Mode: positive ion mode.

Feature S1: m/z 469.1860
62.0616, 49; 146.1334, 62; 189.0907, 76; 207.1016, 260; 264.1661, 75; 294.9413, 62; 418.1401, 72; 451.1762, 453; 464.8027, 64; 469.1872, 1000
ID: Tentative composition C26H29O8+. tR 1063 s.
Peaks:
- 189.0907 C12H13O2+
- 207.1016 C12H15O3+
- 451.1762 C26H27O7+ (H2O lost)
- 469.1872 C26H29O8+ precursor

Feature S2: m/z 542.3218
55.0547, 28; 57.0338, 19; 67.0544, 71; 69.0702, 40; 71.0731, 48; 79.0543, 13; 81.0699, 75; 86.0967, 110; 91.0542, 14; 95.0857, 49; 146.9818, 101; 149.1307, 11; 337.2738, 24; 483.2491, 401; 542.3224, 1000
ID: Likely the lipid LPC 18:2 (C26H50NO7P, [M+Na]+). tR 1064 s.
Peaks:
- 55.0547 C4H7+
- 57.0338 C3H5O+
- 67.0544 C5H7+
- 69.0702 C5H9+
- 81.0699 C6H9+
- 86.0967 C5H12N+
- 95.0857 C7H11+
- 146.9818 C2H5NaO4P+
- 337.2738 C21H37O3+
- 483.2491 C23H41NaO7P+ (C3H9N lost)
- 542.3224 C26H50NNaO7P+ precursor

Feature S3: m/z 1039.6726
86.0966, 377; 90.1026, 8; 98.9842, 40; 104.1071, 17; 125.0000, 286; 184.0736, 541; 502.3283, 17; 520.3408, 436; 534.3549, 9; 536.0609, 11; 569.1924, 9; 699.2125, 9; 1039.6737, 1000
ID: Tentative composition C52H101N2O14P2+. tR 1064 s.
Peaks:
- 86.0966 C5H12N+
- 98.9842 H4O4P+
- 125.0000 C2H6O4P+
- 184.0736 C5H15NO4P+
- 1039.6737 C52H101N2O14P2+ precursor

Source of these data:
Sample origin: Eurotium cristatum
Dataset: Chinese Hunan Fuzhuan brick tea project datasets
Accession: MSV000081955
